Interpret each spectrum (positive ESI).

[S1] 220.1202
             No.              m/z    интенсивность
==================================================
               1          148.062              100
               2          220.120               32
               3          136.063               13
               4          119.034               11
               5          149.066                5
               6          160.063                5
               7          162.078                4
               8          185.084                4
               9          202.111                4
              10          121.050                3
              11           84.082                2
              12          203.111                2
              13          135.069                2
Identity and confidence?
[M+H]+ of C10H13N5O, probably Zeatin, CC(=CCNc1nc[nH]c2ncnc1-2)CO. Class: Imidazopyrimidines. This scan alone may not settle the call. It comes off at 0.3 min.
Chance of each structure for C10H13N5O [M+H]+: 0.84 Zeatin, CC(=CCNc1nc[nH]c2ncnc1-2)CO; 0.16 none of these

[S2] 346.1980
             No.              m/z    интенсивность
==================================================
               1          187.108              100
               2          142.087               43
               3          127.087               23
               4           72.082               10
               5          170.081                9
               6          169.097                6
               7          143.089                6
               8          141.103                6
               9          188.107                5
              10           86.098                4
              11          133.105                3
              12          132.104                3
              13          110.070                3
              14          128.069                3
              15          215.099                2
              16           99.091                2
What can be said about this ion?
Tentatively Asp-Val-Leu, CC(C)CC(NC(=O)C(NC(=O)C(N)CC(=O)O)C(C)C)C(=O)O or a related isomer (C15H27N3O6, [M+H]+). Class: Polypeptides. It comes off at 2.4 min.
Chance of each structure for C15H27N3O6 [M+H]+: 0.18 Asp-Val-Leu, CC(C)CC(NC(=O)C(NC(=O)C(N)CC(=O)O)C(C)C)C(=O)O; 0.08 Asp-Val-Ile, CCC(C)C(NC(=O)C(NC(=O)C(N)CC(=O)O)C(C)C)C(=O)O; 0.74 none of these

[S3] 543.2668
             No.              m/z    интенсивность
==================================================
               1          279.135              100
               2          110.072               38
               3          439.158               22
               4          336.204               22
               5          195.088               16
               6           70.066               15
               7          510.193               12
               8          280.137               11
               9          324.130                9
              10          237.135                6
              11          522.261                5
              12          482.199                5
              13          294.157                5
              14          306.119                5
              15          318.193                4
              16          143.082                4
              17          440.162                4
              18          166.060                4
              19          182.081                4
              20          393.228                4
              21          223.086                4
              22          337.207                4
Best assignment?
Low-mass fragments fit 110.072 C5H8N3+, 70.066 C4H8N+. Possible markers: 110.072 (histidine immonium), 70.066 (proline immonium). No confident formula. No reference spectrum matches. It comes off at 2.9 min.

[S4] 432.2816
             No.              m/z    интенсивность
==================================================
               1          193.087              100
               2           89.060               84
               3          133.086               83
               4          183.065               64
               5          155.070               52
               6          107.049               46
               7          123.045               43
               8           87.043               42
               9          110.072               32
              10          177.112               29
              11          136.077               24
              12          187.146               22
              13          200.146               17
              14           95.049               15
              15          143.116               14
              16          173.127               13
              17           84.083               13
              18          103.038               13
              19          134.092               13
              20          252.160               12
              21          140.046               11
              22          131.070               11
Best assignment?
The ion is C18H42NO10+. Class: Organooxygen compounds. This scan alone may not settle the call. It comes off at 3.0 min.

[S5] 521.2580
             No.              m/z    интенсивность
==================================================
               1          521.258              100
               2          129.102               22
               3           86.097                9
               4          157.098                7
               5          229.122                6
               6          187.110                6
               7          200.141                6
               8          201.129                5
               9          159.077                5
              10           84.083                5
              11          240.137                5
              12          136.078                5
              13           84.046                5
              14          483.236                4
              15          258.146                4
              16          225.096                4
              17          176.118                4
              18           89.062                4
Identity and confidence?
Low-mass fragments fit 159.077 C6H11N2O3+, 157.098 C7H13N2O2+, 129.102 C6H13N2O+, 86.097 C5H12N+. Possible markers: 86.097 (leucine or isoleucine immonium). No confident formula. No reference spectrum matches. It comes off at 3.1 min.

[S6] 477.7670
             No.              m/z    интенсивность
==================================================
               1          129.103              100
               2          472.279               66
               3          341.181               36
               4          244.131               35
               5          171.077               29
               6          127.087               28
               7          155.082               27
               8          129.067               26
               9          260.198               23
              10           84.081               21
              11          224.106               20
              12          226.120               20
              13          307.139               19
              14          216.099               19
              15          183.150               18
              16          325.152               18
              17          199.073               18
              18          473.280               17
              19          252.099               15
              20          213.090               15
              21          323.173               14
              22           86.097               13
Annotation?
Low-mass fragments fit 171.077 C7H11N2O3+, 155.082 C7H11N2O2+, 129.103 C6H13N2O+, 129.067 C5H9N2O2+, 127.087 C6H11N2O+. No confident formula. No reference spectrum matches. It comes off at 3.1 min.

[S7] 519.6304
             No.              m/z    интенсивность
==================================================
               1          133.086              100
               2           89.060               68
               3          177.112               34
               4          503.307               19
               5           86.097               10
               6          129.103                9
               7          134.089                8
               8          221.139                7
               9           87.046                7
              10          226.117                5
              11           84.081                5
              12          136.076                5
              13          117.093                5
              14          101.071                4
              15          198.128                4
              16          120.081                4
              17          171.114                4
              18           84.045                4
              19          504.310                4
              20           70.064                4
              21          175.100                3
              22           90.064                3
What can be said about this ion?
Low-mass fragments fit 133.086 C6H13O3+, 89.060 C4H9O2+, 86.097 C5H12N+, 84.081 C5H10N+. Possible markers: 133.086 (polyethylene glycol unit), 89.060 (polyethylene glycol unit). No confident formula. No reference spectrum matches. It comes off at 3.2 min.

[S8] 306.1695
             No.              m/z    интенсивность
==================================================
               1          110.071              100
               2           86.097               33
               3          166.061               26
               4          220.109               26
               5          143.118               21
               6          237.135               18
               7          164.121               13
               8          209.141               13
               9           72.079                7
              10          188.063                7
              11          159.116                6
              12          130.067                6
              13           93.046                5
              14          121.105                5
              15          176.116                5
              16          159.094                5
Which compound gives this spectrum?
Low-mass fragments fit 143.118 C7H15N2O+, 110.071 C5H8N3+. Possible markers: 110.071 (histidine immonium). No confident formula. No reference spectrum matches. It comes off at 3.2 min.

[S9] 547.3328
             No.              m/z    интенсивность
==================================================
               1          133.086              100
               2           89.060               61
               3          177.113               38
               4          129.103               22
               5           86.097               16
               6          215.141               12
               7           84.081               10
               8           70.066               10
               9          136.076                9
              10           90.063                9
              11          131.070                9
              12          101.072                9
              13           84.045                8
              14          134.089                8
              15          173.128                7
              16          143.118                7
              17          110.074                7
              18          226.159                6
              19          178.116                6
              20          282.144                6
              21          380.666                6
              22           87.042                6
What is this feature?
Low-mass fragments fit 133.086 C6H13O3+, 129.103 C6H13N2O+, 89.060 C4H9O2+, 86.097 C5H12N+, 84.081 C5H10N+. Possible markers: 133.086 (polyethylene glycol unit), 89.060 (polyethylene glycol unit), 86.097 (leucine or isoleucine immonium). No confident formula. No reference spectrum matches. It comes off at 3.3 min.

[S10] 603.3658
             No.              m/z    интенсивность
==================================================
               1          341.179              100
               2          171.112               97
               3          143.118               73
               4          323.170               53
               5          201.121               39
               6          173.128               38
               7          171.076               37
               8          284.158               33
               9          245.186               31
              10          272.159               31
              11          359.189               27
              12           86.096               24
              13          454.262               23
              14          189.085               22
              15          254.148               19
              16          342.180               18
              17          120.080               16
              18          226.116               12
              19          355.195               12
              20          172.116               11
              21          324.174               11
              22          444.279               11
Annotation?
Low-mass fragments fit 171.076 C7H11N2O3+, 143.118 C7H15N2O+. No confident formula. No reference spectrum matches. It comes off at 3.4 min.

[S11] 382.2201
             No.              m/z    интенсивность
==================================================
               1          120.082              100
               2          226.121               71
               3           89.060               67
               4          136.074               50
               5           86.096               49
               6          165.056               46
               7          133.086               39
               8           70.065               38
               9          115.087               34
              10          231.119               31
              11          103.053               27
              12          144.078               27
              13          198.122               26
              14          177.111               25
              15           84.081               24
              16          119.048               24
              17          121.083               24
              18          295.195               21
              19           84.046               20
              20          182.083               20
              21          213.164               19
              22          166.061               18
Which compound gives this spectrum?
Low-mass fragments fit 133.086 C6H13O3+, 115.087 C5H11N2O+, 89.060 C4H9O2+, 84.081 C5H10N+, 70.065 C4H8N+. Possible markers: 133.086 (polyethylene glycol unit), 89.060 (polyethylene glycol unit), 84.081 (lysine or pipecolate immonium). No confident formula. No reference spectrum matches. It comes off at 3.6 min.

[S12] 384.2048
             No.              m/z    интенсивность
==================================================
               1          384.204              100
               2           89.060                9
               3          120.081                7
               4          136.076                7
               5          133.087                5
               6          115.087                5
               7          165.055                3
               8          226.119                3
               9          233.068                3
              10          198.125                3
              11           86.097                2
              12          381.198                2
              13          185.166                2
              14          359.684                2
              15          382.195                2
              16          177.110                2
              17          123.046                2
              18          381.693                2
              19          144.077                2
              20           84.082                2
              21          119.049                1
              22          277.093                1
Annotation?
Ion formula probably C23H27N3NaO+. This scan alone may not settle the call. It comes off at 3.6 min.

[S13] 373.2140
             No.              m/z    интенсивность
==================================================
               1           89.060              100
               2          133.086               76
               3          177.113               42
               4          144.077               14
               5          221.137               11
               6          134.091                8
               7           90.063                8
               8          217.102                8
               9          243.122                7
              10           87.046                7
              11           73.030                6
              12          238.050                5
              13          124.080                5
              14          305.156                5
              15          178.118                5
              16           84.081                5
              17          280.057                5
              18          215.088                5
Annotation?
Probably not a sample metabolite as such: magnesium adduct ion, MgC17H35NO4S+. It comes off at 3.6 min.

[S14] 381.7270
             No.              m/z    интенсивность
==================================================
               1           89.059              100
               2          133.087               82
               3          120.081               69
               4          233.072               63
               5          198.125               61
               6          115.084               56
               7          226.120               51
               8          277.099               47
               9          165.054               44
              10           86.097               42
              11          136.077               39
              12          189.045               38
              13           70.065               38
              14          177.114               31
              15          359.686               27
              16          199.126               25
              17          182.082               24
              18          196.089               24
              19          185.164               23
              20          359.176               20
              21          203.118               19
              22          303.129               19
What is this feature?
Low-mass fragments fit 120.081 C8H10N+, 86.097 C5H12N+, 70.065 C4H8N+. Possible markers: 120.081 (phenylalanine immonium), 86.097 (leucine or isoleucine immonium), 70.065 (proline immonium). No confident formula. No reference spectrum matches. It comes off at 3.6 min.

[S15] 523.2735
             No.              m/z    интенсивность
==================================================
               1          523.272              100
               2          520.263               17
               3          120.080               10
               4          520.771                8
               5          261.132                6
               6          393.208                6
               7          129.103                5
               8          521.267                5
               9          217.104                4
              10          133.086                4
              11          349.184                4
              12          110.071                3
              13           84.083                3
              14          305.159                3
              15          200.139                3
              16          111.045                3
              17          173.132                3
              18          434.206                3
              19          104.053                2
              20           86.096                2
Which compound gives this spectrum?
Low-mass fragments fit 129.103 C6H13N2O+, 111.045 C6H7O2+, 110.071 C5H8N3+. Possible markers: 110.071 (histidine immonium). No confident formula. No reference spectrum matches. It comes off at 3.6 min.

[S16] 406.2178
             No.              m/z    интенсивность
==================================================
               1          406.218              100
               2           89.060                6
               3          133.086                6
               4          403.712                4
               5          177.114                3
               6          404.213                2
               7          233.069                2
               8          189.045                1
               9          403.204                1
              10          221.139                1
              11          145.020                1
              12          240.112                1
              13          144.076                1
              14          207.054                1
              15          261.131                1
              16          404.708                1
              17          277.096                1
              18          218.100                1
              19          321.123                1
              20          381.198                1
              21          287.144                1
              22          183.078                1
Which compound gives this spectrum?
Low-mass fragments fit 133.086 C6H13O3+, 89.060 C4H9O2+. Possible markers: 133.086 (polyethylene glycol unit), 89.060 (polyethylene glycol unit). No confident formula. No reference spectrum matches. It comes off at 3.7 min.

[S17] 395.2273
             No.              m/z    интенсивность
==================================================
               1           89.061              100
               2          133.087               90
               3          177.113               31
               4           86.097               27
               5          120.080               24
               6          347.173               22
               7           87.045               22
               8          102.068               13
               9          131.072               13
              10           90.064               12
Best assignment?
Probably not a sample metabolite as such: magnesium adduct ion, MgC18H33N3O5+. It comes off at 3.7 min.

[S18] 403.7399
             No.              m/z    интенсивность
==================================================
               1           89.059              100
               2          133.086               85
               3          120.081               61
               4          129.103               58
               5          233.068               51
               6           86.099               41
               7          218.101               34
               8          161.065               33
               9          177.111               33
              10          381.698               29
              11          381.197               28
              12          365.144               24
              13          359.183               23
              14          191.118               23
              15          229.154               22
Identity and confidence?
Low-mass fragments fit 133.086 C6H13O3+, 129.103 C6H13N2O+, 120.081 C8H10N+. Possible markers: 133.086 (polyethylene glycol unit), 120.081 (phenylalanine immonium). No confident formula. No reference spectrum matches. It comes off at 3.7 min.

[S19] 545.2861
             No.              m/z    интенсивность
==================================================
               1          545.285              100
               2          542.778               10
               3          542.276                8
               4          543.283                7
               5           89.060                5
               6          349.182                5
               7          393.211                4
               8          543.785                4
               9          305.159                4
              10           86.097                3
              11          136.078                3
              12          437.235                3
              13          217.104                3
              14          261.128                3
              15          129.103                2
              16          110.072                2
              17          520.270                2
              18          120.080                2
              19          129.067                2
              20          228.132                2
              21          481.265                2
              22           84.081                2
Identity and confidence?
Low-mass fragments fit 129.103 C6H13N2O+, 110.072 C5H8N3+, 89.060 C4H9O2+, 86.097 C5H12N+, 84.081 C5H10N+. Possible markers: 110.072 (histidine immonium), 89.060 (polyethylene glycol unit), 84.081 (lysine or pipecolate immonium). No confident formula. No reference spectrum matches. It comes off at 3.7 min.

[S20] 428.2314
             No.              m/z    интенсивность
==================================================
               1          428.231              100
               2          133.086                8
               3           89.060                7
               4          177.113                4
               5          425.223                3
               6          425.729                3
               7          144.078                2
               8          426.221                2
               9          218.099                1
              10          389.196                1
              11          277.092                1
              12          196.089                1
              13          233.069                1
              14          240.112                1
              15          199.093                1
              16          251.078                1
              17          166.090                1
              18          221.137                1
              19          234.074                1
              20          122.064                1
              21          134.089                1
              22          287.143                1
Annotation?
Low-mass fragments fit 133.086 C6H13O3+, 89.060 C4H9O2+. Possible markers: 133.086 (polyethylene glycol unit), 89.060 (polyethylene glycol unit). No confident formula. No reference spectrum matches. It comes off at 3.7 min.

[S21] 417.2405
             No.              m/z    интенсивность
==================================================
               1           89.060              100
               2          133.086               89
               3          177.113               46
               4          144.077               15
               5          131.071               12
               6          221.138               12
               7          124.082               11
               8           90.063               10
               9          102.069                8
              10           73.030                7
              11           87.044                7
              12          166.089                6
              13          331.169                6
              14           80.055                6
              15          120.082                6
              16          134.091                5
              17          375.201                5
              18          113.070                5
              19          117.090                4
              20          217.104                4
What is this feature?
Probably not a sample metabolite as such: magnesium adduct ion, MgC13H37N4O9+. It comes off at 3.7 min.

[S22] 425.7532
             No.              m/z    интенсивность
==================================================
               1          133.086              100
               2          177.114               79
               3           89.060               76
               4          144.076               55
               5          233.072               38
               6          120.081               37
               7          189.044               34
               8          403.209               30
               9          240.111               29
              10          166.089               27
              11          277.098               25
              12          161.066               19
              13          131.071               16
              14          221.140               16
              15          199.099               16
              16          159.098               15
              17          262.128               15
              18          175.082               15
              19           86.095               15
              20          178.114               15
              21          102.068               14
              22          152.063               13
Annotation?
Low-mass fragments fit 133.086 C6H13O3+, 131.071 C6H11O3+, 120.081 C8H10N+, 89.060 C4H9O2+. Possible markers: 133.086 (polyethylene glycol unit), 120.081 (phenylalanine immonium), 89.060 (polyethylene glycol unit). No confident formula. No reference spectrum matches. It comes off at 3.7 min.

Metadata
Source: Homo sapiens
MS platform: maXis
Preparation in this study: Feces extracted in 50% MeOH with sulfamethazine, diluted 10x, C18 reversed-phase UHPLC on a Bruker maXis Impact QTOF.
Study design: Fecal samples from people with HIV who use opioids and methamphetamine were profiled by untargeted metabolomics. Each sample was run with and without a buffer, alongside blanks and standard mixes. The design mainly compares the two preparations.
Sample: material: feces; extract: 50% methanol; clinical group: HIV infection with opioid and methamphetamine addiction; method: C18 RP-UHPLC, Bruker maXis Impact; treatment: no buffer
Title: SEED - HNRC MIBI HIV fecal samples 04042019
Tags: CMI, SEED, HIV, fecal, Human
MassIVE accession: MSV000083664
